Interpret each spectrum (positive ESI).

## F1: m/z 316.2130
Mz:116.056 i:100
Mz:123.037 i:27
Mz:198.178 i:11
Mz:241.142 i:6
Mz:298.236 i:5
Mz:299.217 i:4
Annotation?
Ion formula C16H30NO5+; adduct and structure open. This scan alone may not settle the call. Retention time: 225 s.

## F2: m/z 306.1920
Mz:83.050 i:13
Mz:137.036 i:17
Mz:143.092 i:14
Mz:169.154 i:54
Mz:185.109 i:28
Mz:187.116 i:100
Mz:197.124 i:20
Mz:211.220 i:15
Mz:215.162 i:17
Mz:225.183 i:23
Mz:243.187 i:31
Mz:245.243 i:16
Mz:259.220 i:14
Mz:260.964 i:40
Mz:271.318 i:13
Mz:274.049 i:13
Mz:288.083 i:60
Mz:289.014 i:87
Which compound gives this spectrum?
No confident formula. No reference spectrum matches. Retention time: 253 s.

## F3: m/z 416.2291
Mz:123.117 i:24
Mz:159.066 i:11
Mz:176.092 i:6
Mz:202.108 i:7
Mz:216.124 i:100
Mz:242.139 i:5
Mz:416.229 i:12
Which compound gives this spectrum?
C20H34NO8+; most likely C20H33NO8 as [M+H]+. No structure assigned. Retention time: 253 s.
Candidates for C20H33NO8 [M+H]+, with the chance of each: COC(=O)CCC(=O)OCCN1C(C)(C)CC(OC(=O)CCC(=O)O)CC1(C)C (in silico) (0.13) | none of these (0.87)
Peaks: 123.117 = C9H15+ | 159.066 = C7H11O4+ | 176.092 = C7H14NO4+ | 202.108 = C9H16NO4+ | 216.124 = C10H18NO4+ | 242.139 = C12H20NO4+ | 416.229 = C20H34NO8+ precursor

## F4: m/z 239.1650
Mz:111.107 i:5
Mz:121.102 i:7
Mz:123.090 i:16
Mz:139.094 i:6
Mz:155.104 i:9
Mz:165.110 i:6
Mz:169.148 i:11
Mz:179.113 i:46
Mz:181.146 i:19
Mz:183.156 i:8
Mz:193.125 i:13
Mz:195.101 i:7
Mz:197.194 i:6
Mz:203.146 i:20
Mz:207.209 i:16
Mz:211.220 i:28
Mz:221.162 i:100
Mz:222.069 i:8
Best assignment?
Ion formula C14H23O3+; adduct and structure open. This scan alone may not settle the call. Much of the strong signal is not assigned to this ion. Retention time: 261 s.

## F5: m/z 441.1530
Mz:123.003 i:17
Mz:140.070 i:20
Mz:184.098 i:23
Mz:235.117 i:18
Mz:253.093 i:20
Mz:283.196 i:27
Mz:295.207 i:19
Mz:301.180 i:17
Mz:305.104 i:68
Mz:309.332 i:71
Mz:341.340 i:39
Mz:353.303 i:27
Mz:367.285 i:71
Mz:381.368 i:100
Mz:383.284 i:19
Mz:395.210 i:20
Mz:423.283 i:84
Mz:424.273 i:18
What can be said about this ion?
Ion formula probably C22H26NaO8+. Much of the strong signal is not assigned to this ion. Retention time: 309 s.

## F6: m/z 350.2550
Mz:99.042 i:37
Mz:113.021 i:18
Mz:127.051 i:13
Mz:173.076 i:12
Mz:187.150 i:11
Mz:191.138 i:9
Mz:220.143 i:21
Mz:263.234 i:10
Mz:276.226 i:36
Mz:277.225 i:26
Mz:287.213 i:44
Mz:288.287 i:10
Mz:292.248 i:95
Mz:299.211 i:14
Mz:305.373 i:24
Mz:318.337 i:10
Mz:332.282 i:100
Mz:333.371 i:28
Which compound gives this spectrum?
Fragments with one fitting formula: 127.051 C5H7N2O2+. No confident formula. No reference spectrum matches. Retention time: 312 s.

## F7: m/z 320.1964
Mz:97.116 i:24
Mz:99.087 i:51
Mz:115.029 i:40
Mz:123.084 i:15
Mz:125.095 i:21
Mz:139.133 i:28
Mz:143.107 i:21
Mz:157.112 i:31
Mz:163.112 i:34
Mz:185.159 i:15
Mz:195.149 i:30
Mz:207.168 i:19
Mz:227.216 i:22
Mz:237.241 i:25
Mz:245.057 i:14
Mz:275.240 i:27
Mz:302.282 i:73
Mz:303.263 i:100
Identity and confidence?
Fragments with one fitting formula: 163.112 C11H15O+, 143.107 C8H15O2+. No confident formula. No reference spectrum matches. Retention time: 320 s.

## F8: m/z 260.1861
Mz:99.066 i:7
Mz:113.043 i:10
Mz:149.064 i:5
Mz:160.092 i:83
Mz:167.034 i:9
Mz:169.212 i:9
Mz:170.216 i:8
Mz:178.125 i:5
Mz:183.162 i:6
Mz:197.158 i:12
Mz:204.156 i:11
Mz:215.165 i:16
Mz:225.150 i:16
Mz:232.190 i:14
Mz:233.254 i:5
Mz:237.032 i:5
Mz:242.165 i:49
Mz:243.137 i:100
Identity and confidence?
Ion formula C13H26NO4+; adduct and structure open. This scan alone may not settle the call. Much of the strong signal is not assigned to this ion. Retention time: 331 s.

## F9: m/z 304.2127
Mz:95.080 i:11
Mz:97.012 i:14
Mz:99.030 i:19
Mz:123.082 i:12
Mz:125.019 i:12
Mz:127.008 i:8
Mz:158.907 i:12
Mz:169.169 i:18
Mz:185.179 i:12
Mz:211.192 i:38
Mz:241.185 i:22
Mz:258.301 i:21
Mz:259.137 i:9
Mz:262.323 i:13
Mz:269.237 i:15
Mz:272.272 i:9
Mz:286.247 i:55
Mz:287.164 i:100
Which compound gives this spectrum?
Ion formula probably C15H30NO5+. Another ion of the same compound would help confirm this. Much of the strong signal is not assigned to this ion. Retention time: 336 s.

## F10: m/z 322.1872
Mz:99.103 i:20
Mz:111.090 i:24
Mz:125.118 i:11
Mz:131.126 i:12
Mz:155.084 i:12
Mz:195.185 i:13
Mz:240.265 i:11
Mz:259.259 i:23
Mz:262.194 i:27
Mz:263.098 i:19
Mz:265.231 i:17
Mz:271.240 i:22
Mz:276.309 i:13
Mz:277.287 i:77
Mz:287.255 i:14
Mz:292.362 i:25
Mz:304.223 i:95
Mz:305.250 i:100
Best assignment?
No confident formula. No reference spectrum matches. Retention time: 345 s.

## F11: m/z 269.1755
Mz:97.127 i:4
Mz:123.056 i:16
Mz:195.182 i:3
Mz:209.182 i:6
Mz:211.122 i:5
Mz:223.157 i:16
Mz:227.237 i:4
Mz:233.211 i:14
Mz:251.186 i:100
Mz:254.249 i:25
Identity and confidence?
Ion formula probably C15H25O4+. This scan alone may not settle the call. Much of the strong signal is not assigned to this ion. Retention time: 352 s.

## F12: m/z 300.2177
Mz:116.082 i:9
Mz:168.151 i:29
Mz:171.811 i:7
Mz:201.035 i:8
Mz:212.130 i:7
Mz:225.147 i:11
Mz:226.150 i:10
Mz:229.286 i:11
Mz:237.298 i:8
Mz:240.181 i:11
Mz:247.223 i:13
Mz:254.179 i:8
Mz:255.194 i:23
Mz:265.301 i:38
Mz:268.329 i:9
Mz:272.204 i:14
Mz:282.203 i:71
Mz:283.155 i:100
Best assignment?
Ion formula probably C16H30NO4+. Much of the strong signal is not assigned to this ion. Retention time: 363 s.

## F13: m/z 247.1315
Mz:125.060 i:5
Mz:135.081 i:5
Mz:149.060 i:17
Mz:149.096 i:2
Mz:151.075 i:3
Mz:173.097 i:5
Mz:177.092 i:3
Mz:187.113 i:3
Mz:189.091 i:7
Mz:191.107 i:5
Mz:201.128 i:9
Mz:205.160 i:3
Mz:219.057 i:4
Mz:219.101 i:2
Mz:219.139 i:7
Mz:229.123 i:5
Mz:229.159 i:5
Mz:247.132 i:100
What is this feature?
Ion formula probably C15H19O3+. Retention time: 370 s.
Peaks: 125.060 = C7H9O2+ | 135.081 = C9H11O+ | 149.060 = C9H9O2+ loss of C6H10O | 149.096 = C10H13O+ loss of C5H6O2 | 151.075 = C9H11O2+ loss of C6H8O | 173.097 = C12H13O+ loss of C3H6O2 | 177.092 = C11H13O2+ loss of C4H6O | 187.113 = C13H15O+ loss of C2H4O2 | 189.091 = C12H13O2+ loss of C3H6O | 191.107 = C12H15O2+ loss of C3H4O | 201.128 = C14H17O+ loss of CH2O2 | 219.139 = C14H19O2+ loss of CO | 229.123 = C15H17O2+ loss of H2O | 247.132 = C15H19O3+ precursor

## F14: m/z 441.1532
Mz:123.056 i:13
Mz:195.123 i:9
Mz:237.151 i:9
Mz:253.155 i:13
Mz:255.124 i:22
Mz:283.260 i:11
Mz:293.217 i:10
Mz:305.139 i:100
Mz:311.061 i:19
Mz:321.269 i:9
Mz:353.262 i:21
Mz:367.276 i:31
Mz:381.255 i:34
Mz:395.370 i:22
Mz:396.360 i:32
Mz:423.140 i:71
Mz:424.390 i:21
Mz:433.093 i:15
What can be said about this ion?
Ion formula probably C22H26NaO8+. Retention time: 375 s.

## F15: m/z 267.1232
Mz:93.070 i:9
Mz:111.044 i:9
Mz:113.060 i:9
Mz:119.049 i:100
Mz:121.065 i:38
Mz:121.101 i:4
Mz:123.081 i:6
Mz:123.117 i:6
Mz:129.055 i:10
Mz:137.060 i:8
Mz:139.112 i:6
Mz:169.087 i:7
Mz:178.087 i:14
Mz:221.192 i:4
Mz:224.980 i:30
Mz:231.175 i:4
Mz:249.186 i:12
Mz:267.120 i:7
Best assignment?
Ion formula probably C14H19O5+. Retention time: 396 s.
Peaks: 93.070 = C7H9+ | 111.044 = C6H7O2+ | 113.060 = C6H9O2+ | 119.049 = C8H7O+ | 121.065 = C8H9O+ | 123.081 = C8H11O+ | 123.117 = C9H15+ | 129.055 = C6H9O3+ | 137.060 = C8H9O2+ | 139.112 = C9H15O+ | 169.087 = C9H13O3+ loss of C5H6O2

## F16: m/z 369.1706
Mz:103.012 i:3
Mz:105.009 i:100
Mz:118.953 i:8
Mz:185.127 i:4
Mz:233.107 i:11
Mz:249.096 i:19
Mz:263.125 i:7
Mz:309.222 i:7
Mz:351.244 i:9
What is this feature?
Ion formula probably C22H25O5+. Another ion of the same compound would help confirm this. Much of the strong signal is not assigned to this ion. Retention time: 405 s.

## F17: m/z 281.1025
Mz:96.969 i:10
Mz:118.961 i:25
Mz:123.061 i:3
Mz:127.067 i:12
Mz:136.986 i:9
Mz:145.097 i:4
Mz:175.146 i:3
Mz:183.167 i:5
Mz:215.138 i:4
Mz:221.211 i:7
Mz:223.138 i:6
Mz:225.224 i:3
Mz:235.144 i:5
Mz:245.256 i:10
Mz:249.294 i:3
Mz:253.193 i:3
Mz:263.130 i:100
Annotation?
Ion formula C14H17O6+; adduct and structure open. This scan alone may not settle the call. Much of the strong signal is not assigned to this ion. Retention time: 406 s.

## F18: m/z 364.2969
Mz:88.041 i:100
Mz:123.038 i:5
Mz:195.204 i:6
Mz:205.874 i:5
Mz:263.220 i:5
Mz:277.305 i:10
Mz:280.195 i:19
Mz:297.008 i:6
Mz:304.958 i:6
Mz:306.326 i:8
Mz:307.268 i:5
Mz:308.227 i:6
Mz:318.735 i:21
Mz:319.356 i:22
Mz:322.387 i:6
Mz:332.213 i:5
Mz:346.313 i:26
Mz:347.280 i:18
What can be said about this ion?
Ion formula probably C21H38N3O2+. This scan alone may not settle the call. Much of the strong signal is not assigned to this ion. Retention time: 415 s.

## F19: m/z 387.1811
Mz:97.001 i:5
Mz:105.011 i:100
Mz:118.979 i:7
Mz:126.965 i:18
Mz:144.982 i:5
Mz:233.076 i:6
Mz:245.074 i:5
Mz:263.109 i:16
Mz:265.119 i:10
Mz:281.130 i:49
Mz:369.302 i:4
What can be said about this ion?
Ion formula probably C22H27O6+. Another ion of the same compound would help confirm this. Much of the strong signal is not assigned to this ion. Retention time: 426 s.

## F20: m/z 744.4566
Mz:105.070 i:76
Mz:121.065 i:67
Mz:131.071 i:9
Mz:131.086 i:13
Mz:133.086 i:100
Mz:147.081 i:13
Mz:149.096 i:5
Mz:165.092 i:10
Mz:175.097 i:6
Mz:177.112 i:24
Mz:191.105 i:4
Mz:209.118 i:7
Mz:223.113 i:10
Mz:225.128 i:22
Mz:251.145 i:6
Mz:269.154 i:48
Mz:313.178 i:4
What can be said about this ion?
C38H66NO13+; most likely C38H62O13 as [M+NH4]+. No structure assigned. Retention time: 480 s.
Candidates for C38H62O13 [M+NH4]+, with the chance of each: OCCOCCOCCOCCOCCOCCOCCOCCOCCOCCOCCOCCOc1ccc(CCc2ccccc2)cc1 (in silico) (0.09) | CC(c1ccccc1)c1ccc(OCCOCCOCCOCCOCCOCCOCCOCCOCCOCCOCCOCCO)cc1 (in silico) (0.04) | OCCOCCOCCOCCOCCOCCOCCOCCOCCOCCOCCOCCOc1ccccc1CCc1ccccc1 (in silico) (0.03) | none of these (0.84)
Peaks: 105.070 = C8H9+ | 121.065 = C8H9O+ | 131.071 = C6H11O3+ | 131.086 = C10H11+ | 133.086 = C6H13O3+ | 147.081 = C10H11O+ | 149.096 = C10H13O+ | 165.092 = C10H13O2+ | 175.097 = C8H15O4+ | 177.112 = C8H17O4+ | 209.118 = C12H17O3+ | 223.113 = C16H15O+ | 225.128 = C16H17O+ | 251.145 = C18H19O+ | 269.154 = C18H21O2+

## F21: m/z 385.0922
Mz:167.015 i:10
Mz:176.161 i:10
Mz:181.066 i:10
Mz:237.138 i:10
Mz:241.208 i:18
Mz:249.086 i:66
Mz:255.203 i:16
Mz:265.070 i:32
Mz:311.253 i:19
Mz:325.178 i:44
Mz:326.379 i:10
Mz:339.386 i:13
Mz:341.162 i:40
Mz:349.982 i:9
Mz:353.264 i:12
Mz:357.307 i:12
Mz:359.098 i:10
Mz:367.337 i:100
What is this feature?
Ion formula probably C20H17O8+. This scan alone may not settle the call. Much of the strong signal is not assigned to this ion. Retention time: 499 s.

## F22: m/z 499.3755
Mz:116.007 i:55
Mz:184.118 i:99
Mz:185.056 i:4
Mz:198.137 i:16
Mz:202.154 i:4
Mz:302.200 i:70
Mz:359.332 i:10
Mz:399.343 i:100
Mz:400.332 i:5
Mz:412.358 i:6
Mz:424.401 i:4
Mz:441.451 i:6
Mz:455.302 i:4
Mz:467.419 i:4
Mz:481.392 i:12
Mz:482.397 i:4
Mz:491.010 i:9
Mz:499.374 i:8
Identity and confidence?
Ion formula C27H51N2O6+; adduct and structure open. This scan alone may not settle the call. Much of the strong signal is not assigned to this ion. Retention time: 522 s.

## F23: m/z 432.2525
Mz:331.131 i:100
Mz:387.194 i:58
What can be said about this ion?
Losses from the precursor: C2H7N to 387.194. Tentative formulas, best first: C21H39NO6P+, score 0.32. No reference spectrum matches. Retention time: 548 s.

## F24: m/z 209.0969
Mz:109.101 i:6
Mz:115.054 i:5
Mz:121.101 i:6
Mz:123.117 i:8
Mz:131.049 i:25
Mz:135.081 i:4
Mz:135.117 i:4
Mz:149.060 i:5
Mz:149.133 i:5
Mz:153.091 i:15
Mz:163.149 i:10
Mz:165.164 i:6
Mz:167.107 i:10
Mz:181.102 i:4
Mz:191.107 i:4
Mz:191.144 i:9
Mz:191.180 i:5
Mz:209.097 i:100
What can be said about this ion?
[M+H]+ of C15H12O; best candidate, uncertain: Chalcone, O=C(C=Cc1ccccc1)c1ccccc1. Retention time: 561 s.

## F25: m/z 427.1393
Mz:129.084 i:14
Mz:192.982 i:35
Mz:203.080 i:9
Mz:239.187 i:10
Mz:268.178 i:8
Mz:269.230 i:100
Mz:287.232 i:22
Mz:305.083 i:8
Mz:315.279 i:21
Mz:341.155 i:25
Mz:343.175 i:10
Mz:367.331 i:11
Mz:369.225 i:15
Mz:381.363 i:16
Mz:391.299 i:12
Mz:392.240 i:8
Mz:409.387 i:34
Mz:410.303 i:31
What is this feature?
Ion formula probably C23H23O8+. This scan alone may not settle the call. Much of the strong signal is not assigned to this ion. Retention time: 588 s.

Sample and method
Sample origin: Homo sapiens
Instrument: LTQ Orbitrap Velos
Sample metadata: time: 48 h; method: lipidomics LC-MS/MS, positive mode, HSS T3, LTQ Orbitrap Velos; treatment: icMERS-CoV infection; material: primary lung fibroblasts
Data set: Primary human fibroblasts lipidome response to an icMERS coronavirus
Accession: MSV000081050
